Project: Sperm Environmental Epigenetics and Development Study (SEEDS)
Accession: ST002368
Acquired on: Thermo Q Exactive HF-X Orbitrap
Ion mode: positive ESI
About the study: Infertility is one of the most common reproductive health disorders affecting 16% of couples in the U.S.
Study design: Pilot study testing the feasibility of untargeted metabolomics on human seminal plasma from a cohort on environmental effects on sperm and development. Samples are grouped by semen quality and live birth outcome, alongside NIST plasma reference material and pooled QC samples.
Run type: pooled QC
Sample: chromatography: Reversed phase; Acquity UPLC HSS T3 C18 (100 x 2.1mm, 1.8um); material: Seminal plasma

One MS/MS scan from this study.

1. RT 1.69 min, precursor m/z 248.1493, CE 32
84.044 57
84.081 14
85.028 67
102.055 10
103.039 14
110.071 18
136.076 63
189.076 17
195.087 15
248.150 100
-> Best ion formula, uncertain: C11H22NO5+. Estimated probability 0.51. The spectrum may be mixed.
